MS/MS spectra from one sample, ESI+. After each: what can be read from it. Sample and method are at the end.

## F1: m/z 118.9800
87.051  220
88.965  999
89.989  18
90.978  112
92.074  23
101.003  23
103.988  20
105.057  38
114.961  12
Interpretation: Likely inorganic or metal-containing ion. This scan alone may not settle the call. (p = 0.78). Retention time: 782 s.

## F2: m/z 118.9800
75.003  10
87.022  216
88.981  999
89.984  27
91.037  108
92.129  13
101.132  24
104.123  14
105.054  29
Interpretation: Likely inorganic or metal-containing ion. This scan alone may not settle the call. (p = 0.78). Retention time: 764 s.

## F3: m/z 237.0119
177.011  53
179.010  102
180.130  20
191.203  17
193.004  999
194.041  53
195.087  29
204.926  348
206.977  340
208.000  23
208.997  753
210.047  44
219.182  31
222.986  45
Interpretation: Likely inorganic or metal-containing ion. This scan alone may not settle the call. (p = 0.78). Retention time: 781 s.

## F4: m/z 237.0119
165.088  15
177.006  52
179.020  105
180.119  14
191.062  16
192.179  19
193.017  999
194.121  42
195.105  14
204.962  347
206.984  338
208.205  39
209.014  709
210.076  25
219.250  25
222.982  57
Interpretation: Likely inorganic or metal-containing ion. This scan alone may not settle the call. (p = 0.78). Retention time: 788 s.

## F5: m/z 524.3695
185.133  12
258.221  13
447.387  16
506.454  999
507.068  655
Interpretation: Ion formula probably C26H55NO7P+. This scan alone may not settle the call. Some main peaks are unassigned, so the spectrum may be mixed. Retention time: 767 s.

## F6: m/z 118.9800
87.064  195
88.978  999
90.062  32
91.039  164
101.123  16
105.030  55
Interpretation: Likely inorganic or metal-containing ion. This scan alone may not settle the call. (p = 0.78). Retention time: 780 s.

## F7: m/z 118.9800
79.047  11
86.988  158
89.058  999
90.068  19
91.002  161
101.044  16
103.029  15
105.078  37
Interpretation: Likely inorganic or metal-containing ion. This scan alone may not settle the call. (p = 0.78). Retention time: 788 s.

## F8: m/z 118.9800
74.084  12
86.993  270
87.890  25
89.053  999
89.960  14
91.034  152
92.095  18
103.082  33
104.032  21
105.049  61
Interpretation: Likely inorganic or metal-containing ion. This scan alone may not settle the call. (p = 0.78). Retention time: 784 s.

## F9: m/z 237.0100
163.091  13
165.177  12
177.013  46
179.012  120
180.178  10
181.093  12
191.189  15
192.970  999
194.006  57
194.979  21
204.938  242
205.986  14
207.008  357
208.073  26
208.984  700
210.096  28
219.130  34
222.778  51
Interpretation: Likely inorganic or metal-containing ion. This scan alone may not settle the call. (p = 0.78). Retention time: 764 s.

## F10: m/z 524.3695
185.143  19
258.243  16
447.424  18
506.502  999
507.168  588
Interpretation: Ion formula probably C26H55NO7P+. This scan alone may not settle the call. Some main peaks are unassigned, so the spectrum may be mixed. Retention time: 765 s.

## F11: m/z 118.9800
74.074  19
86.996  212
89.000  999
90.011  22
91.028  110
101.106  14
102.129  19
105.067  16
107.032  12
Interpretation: Likely inorganic or metal-containing ion. This scan alone may not settle the call. (p = 0.78). Retention time: 779 s.

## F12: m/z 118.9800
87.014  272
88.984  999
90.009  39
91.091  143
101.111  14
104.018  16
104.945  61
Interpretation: Likely inorganic or metal-containing ion. This scan alone may not settle the call. (p = 0.78). Retention time: 763 s.

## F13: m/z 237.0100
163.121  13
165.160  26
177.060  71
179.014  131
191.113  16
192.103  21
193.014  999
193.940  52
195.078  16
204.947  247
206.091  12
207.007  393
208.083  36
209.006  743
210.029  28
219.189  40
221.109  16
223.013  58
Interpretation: Likely inorganic or metal-containing ion. This scan alone may not settle the call. (p = 0.71). Retention time: 763 s.

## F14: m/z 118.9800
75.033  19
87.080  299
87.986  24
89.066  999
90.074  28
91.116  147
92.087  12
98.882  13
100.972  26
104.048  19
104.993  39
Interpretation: Likely inorganic or metal-containing ion. This scan alone may not settle the call. (p = 0.78). Retention time: 787 s.

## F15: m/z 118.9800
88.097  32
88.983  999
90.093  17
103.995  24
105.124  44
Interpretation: Likely inorganic or metal-containing ion. This scan alone may not settle the call. (p = 0.78). Retention time: 785 s.

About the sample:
Instrument: LTQ Orbitrap Velos (Thermo Scientific)
Run type: pooled QC
Project: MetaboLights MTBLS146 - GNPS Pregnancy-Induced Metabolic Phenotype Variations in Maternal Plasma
Tags: Homo sapiens
Repository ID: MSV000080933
